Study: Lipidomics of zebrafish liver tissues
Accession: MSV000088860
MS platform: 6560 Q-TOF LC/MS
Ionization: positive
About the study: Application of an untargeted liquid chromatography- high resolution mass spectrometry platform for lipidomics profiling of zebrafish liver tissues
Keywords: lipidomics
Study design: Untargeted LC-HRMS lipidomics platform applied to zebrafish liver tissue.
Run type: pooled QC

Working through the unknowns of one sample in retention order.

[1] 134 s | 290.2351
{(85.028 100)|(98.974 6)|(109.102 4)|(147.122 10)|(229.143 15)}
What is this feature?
Ranked ion formulas (unconfirmed): C15H32NO4+ 0.41. Small ions: 85.028 C4H5O2+.

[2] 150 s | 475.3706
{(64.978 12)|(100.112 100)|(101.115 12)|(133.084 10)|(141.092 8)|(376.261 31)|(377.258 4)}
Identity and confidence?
Ranked ion formulas (unconfirmed): C32H47N2O+ 0.10. Small ions: 100.112 C6H14N+.

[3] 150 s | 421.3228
{(83.052 13)|(131.070 3)|(138.059 9)|(292.199 16)|(324.363 19)|(376.260 100) C21H34N3O3+ (loss of C2H7N)|(385.246 3)}
What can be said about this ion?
Tentative composition C23H41N4O3+. This scan alone may not settle the call. Confidence 0.76.

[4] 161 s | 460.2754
{(73.030 14)|(95.086 11) C7H11+|(107.086 21) C8H11+|(119.085 100) C9H11+|(120.088 8)|(135.080 64) C9H11O+|(199.039 3)|(235.150 8)|(281.135 6)|(295.122 12)|(415.157 14)|(415.210 73) C24H31O6+ (loss of C2H7N)|(426.218 11)|(460.270 38) C26H38NO6+ (precursor)}
What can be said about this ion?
Tentative composition C26H38NO6+. Confidence 0.59.

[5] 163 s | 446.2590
{(69.033 8) C4H5O+|(89.061 8)|(91.053 9) C7H7+|(100.113 6)|(105.069 6) C8H9+|(107.086 5) C8H11+|(109.099 5)|(119.085 100) C9H11+|(120.086 9)|(135.080 26) C9H11O+|(163.059 3)|(281.140 8)|(378.346 12)|(415.212 27) C24H31O6+ (loss of CH5N)|(416.220 9)|(429.248 5)}
What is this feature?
C25H36NO6+; most likely C25H32O6 as [M+NH4]+. No structure assigned. Confidence 0.86.
Candidates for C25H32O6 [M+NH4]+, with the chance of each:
Cc1ccc(C2OC(C(O)CO)C3OC(c4ccc(C)c(C)c4)OC(C)C3O2)cc1C 0.13
Cc1ccc(C2OC3COC(c4ccc(C(C)C)cc4)OC3C(C(O)CO)O2)cc1C 0.09
Cc1ccc(C2OCC3OC(c4ccc(C(C)C)cc4)OC(C(O)CO)C3O2)cc1C 0.05
not listed 0.73

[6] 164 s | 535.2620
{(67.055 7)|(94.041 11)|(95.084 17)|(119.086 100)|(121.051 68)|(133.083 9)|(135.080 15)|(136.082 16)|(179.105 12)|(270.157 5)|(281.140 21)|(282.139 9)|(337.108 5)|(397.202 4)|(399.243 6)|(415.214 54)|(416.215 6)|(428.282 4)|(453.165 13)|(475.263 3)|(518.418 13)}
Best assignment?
Small ions: 119.086 C9H11+, 67.055 C5H7+.

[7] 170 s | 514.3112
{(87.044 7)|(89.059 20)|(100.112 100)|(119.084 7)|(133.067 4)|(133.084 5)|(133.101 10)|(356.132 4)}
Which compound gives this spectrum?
Small ions: 133.101 C10H13+, 100.112 C6H14N+, 89.059 C4H9O2+, 87.044 C4H7O2+. Commonly read as 89.059 (polyethylene glycol unit), though other structures fit.

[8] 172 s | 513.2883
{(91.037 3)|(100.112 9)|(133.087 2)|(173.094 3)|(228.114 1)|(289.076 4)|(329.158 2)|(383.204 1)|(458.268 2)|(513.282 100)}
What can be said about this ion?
Tentative composition C28H42NaO7+. This ion alone may not settle the call.
